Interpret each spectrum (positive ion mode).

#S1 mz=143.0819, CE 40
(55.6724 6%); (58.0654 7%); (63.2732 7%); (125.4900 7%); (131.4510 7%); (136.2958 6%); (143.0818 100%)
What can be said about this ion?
Composition C6H11N2O2+; not identified further. A better scan would help confirm this. The spectrum may be mixed. Elutes at 23.4 min.

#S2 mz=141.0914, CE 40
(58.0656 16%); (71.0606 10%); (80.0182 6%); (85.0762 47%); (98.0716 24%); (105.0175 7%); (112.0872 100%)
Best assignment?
Likely formula C8H12O2 ([M+H]+, ion C8H13O2+). The spectrum may be mixed. Elutes at 23.4 min.

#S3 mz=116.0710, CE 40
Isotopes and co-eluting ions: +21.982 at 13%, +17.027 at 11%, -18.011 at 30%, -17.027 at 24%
(70.0654 100%) (C4H8N+ (CH2O2 lost)); (74.9377 73%); (98.0606 46%) (C5H8NO+ (H2O lost)); (105.9360 43%); (116.0705 71%) (precursor)
What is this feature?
Likely formula C5H9NO2 ([M+H]+, ion C5H10NO2+). (p = 0.72). Elutes at 23.5 min.

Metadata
Mass spectrometer: Thermo Q Exactive HF-X Orbitrap
Preparation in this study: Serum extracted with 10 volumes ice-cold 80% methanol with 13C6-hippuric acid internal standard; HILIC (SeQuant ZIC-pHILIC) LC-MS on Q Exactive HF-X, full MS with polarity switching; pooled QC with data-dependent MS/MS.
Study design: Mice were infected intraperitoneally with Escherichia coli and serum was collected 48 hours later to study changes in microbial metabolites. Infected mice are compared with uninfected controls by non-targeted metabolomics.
Run details: run type: pooled QC; method: positive ion data-dependent MS/MS; material: Blood (serum); chromatography: HILIC; SeQuant ZIC- pHILIC (150 x 2.1mm,5um)
Title: Aromatic Microbial Metabolite Hippuric Acid Potentiates Pro-Inflammatory Responses in Macrophages through TLR-MyD88 Signaling and Lipid Remodeling - Non-targeted metabolomics of C57BL/6 mice infected with Escherichia coli
